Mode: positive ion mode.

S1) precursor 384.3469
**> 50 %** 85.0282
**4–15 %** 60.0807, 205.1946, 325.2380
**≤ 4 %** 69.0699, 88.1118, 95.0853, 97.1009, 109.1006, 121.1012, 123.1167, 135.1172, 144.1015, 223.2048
Ion formula probably C23H46NO3+. The spectrum may be mixed. Retention time: 1.7 min. Energy setting: 30.
Fragment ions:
m/z 60.0807 C3H10N+
m/z 85.0282 C4H5O2+
m/z 205.1946 C15H25+

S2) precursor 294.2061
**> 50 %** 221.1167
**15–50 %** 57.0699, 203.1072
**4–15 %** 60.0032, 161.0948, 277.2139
The ion is C17H28NO3+. A better scan would help confirm this. The spectrum may be mixed. Retention time: 1.7 min. Energy setting: 30.
Fragment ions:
m/z 57.0699 C4H9+
m/z 161.0948 C11H13O+
m/z 221.1167 C13H17O3+

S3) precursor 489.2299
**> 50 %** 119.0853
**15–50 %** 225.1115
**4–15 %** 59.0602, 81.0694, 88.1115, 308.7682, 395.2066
Low-mass fragments fit 119.0853 C9H11+, 88.1115 C5H14N+, 81.0694 C6H9+, 59.0602 C2H7N2+. No confident formula. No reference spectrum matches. The spectrum may be mixed. Retention time: 1.6 min. Energy setting: 30.

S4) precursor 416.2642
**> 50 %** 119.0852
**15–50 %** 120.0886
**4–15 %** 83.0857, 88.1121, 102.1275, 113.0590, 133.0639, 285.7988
Low-mass fragments fit 119.0852 C9H11+, 113.0590 C6H9O2+, 102.1275 C6H16N+, 88.1121 C5H14N+, 83.0857 C6H11+. No confident formula. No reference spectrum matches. The spectrum may be mixed. Retention time: 1.6 min. Energy setting: 30.

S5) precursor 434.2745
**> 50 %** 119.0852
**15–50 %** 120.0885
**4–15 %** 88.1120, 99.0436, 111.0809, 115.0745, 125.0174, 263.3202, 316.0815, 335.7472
Low-mass fragments fit 119.0852 C9H11+, 99.0436 C5H7O2+, 88.1120 C5H14N+. No confident formula. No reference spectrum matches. The spectrum may be mixed. Retention time: 1.7 min. Energy setting: 30.

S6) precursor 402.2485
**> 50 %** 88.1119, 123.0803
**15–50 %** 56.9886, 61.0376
Ion formula probably C20H36NO7+. A better scan would help confirm this. The spectrum may be mixed. Retention time: 1.7 min. Energy setting: 30.
Fragment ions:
m/z 88.1119 C5H14N+
m/z 123.0803 C8H11O+

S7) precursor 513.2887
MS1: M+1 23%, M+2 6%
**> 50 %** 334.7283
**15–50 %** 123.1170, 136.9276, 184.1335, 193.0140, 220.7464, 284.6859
Ion formula probably C26H42NO9+. The selected precursor is its M+1 isotope peak. Retention time: 1.6 min. Energy setting: 30.

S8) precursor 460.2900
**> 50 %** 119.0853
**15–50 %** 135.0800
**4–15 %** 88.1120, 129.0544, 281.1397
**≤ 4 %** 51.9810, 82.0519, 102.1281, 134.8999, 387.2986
Tentative formulas, best first: C23H42NO8+ 0.69. Top candidate: [M+NH4]+ of C23H38O8. If C23H42NO8+: peaks explained: 135.0800 C9H11O+, 129.0544 C6H9O3+, 119.0853 C9H11+. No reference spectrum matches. The spectrum may be mixed. Retention time: 1.7 min. Energy setting: 30.

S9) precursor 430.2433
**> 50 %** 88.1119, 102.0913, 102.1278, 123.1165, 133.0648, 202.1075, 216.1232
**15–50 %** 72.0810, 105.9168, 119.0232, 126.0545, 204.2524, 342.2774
Ion formula probably C21H36NO8+. Likely class: Carboxylic acids and derivatives. A better scan would help confirm this. The spectrum may be mixed. Retention time: 1.7 min. Energy setting: 30.
Fragment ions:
m/z 123.1165 C9H15+
m/z 133.0648 C9H9O+
m/z 202.1075 C9H16NO4+
m/z 216.1232 C10H18NO4+

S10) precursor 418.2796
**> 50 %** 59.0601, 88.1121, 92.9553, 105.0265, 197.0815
The ion is C21H40NO7+. A better scan would help confirm this. Much of the strong signal is not assigned to this ion. The spectrum may be mixed. Retention time: 1.6 min. Energy setting: 30.

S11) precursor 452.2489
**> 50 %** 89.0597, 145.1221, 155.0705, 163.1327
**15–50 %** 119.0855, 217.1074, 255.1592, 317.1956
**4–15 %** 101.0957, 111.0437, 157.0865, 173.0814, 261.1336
Ion formula probably C20H38NO10+. The spectrum may be mixed. Retention time: 1.7 min. Energy setting: 30.
Fragment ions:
m/z 89.0597 C4H9O2+
m/z 101.0957 C6H13O+
m/z 111.0437 C6H7O2+
m/z 119.0855 C9H11+
m/z 145.1221 C8H17O2+
m/z 155.0705 C8H11O3+
m/z 157.0865 C8H13O3+
m/z 163.1327 C8H19O3+
m/z 173.0814 C8H13O4+
m/z 217.1074 C10H17O5+
m/z 255.1592 C14H23O4+
m/z 261.1336 C12H21O6+
m/z 317.1956 C16H29O6+

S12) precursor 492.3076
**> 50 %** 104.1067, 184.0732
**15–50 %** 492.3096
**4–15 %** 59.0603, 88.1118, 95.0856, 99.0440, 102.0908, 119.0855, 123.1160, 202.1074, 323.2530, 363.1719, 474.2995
A weak lead: LPC 16:2, C24H46NO7P, [M+H]+. The spectrum may be mixed. Retention time: 1.6 min. Energy setting: 30.
Fragment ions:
m/z 88.1118 C5H14N+
m/z 95.0856 C7H11+
m/z 99.0440 C5H7O2+
m/z 102.0908 C5H12NO+
m/z 104.1067 C5H14NO+
m/z 119.0855 C9H11+
m/z 123.1160 C9H15+
m/z 184.0732 C5H15NO4P+
m/z 202.1074 C9H16NO4+
m/z 492.3096 C24H47NO7P+ (precursor)

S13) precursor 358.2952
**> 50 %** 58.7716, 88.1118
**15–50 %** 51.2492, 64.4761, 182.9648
Ion formula probably C20H40NO4+. A better scan would help confirm this. Much of the strong signal is not assigned to this ion. The spectrum may be mixed. Retention time: 1.6 min. Energy setting: 30.

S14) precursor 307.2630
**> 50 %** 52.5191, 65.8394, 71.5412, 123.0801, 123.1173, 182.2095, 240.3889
The ion is C20H35O2+. Much of the strong signal is not assigned to this ion. The spectrum may be mixed. Retention time: 1.7 min. Energy setting: 30.

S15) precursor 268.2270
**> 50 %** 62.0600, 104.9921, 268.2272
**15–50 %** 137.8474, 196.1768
The ion is C16H30NO2+. The spectrum may be mixed. Retention time: 1.7 min. Energy setting: 30.

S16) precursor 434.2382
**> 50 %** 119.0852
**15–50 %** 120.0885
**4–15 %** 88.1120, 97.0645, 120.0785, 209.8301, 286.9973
Low-mass fragments fit 119.0852 C9H11+, 97.0645 C6H9O+, 88.1120 C5H14N+. Tentative formulas, best first: C20H36NO9+ 0.45. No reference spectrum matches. The spectrum may be mixed. Retention time: 1.7 min. Energy setting: 30.

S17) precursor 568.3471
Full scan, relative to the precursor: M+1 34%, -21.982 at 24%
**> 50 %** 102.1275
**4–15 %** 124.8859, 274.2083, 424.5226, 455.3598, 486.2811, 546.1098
Low-mass fragments fit 102.1275 C6H16N+. Tentative formulas, best first: C30H50NO9+ 0.23. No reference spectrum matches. Retention time: 1.7 min. Energy setting: 30.

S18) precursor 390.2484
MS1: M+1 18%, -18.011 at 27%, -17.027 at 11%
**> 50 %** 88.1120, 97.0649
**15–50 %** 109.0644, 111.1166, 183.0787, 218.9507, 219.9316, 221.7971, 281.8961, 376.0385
Ion formula probably C19H36NO7+. A better scan would help confirm this. Retention time: 1.6 min. Energy setting: 30.
Fragment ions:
m/z 88.1120 C5H14N+
m/z 97.0649 C6H9O+
m/z 109.0644 C7H9O+
m/z 111.1166 C8H15+

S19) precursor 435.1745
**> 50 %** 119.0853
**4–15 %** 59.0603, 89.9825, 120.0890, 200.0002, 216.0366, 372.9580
Low-mass fragments fit 119.0853 C9H11+, 59.0603 C2H7N2+. No confident formula. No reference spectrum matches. The spectrum may be mixed. Retention time: 1.7 min. Energy setting: 30.

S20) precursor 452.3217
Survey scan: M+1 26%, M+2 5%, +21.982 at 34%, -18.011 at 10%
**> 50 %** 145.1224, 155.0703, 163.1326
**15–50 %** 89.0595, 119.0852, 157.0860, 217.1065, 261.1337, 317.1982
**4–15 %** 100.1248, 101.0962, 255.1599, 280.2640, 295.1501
[M+NH4]+ of C22H42O8; best candidate, uncertain: Bis[2-(2-butoxyethoxy)ethyl] hexandioate, CCCCOCCOCCOC(=O)CCCCC(=O)OCCOCCOCCCC. Retention time: 1.7 min. Energy setting: 30.
Structure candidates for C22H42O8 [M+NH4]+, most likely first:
Bis[2-(2-butoxyethoxy)ethyl] hexandioate, CCCCOCCOCCOC(=O)CCCCC(=O)OCCOCCOCCCC 67%
bis[2-(2-butoxyethoxy)ethyl] 2-propylpropanedioate, CCCCOCCOCCOC(=O)C(CCC)C(=O)OCCOCCOCCCC 3%
other 30%
Fragment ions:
m/z 89.0595 C4H9O2+
m/z 101.0962 C6H13O+
m/z 119.0852 C9H11+
m/z 145.1224 C8H17O2+
m/z 155.0703 C8H11O3+
m/z 157.0860 C8H13O3+
m/z 163.1326 C8H19O3+
m/z 217.1065 C10H17O5+

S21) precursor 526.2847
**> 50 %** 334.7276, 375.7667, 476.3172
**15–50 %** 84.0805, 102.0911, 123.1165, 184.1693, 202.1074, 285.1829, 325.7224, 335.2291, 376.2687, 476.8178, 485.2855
Low-mass fragments fit 123.1165 C9H15+, 102.0911 C5H12NO+, 84.0805 C5H10N+. No confident formula. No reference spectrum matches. The spectrum may be mixed. Retention time: 1.7 min. Energy setting: 30.

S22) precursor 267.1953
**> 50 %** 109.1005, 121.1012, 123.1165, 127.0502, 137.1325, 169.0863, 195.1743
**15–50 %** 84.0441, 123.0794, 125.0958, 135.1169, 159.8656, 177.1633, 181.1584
Ion formula probably C16H27O3+. The spectrum may be mixed. Retention time: 1.7 min. Energy setting: 30.
Fragment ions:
m/z 109.1005 C8H13+
m/z 121.1012 C9H13+
m/z 123.0794 C8H11O+
m/z 123.1165 C9H15+
m/z 125.0958 C8H13O+
m/z 135.1169 C10H15+
m/z 137.1325 C10H17+
m/z 169.0863 C9H13O3+
m/z 177.1633 C13H21+
m/z 181.1584 C12H21O+
m/z 195.1743 C13H23O+

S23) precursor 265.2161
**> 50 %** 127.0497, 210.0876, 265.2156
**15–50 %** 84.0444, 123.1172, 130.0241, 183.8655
Ion formula probably C17H29O2+. A better scan would help confirm this. Much of the strong signal is not assigned to this ion. The spectrum may be mixed. Retention time: 1.6 min. Energy setting: 30.

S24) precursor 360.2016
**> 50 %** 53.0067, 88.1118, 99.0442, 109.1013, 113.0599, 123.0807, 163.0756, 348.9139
Ion formula probably C17H30NO7+. A better scan would help confirm this. The spectrum may be mixed. Retention time: 1.7 min. Energy setting: 30.
Fragment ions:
m/z 88.1118 C5H14N+
m/z 99.0442 C5H7O2+
m/z 109.1013 C8H13+
m/z 113.0599 C6H9O2+
m/z 123.0807 C8H11O+
m/z 163.0756 C10H11O2+

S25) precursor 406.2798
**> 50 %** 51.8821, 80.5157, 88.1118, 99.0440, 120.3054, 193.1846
Ion formula probably C20H40NO7+. Much of the strong signal is not assigned to this ion. The spectrum may be mixed. Retention time: 1.7 min. Energy setting: 30.

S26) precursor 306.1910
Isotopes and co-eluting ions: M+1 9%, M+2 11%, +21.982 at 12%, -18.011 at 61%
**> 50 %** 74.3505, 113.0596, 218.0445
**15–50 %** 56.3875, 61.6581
Ion formula probably C14H28NO6+. A better scan would help confirm this. Much of the strong signal is not assigned to this ion. Retention time: 1.7 min. Energy setting: 30.

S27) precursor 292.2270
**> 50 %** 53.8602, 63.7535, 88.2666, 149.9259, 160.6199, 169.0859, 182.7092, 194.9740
Ion formula probably C18H30NO2+. Much of the strong signal is not assigned to this ion. The spectrum may be mixed. Retention time: 1.7 min. Energy setting: 30.

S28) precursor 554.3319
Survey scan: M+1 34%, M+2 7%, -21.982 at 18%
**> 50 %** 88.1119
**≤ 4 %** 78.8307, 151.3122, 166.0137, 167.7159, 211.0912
Ion formula probably C29H48NO9+. Retention time: 1.6 min. Energy setting: 30.

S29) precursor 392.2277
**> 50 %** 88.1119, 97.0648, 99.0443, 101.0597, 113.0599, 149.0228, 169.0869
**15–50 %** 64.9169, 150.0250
Ion formula probably C18H34NO8+. A better scan would help confirm this. The spectrum may be mixed. Retention time: 1.7 min. Energy setting: 30.
Fragment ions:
m/z 88.1119 C5H14N+
m/z 97.0648 C6H9O+
m/z 99.0443 C5H7O2+
m/z 101.0597 C5H9O2+
m/z 113.0599 C6H9O2+
m/z 149.0228 C8H5O3+

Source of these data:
Organism: Caenorhabditis elegans
MS platform: Thermo Orbitrap ID-X Tribrid
This injection: material: whole worms (day 1 adults); time: day 1 adult; method: positive mode lipidomics, C18; medium: NGM plates with OP50, 51 mM NaCl; genotype: wild type; chromatography: Reversed phase; Thermo Accucore Vanquish C18+ UHPLC (100 x 2.1mm, 1.5um)
Data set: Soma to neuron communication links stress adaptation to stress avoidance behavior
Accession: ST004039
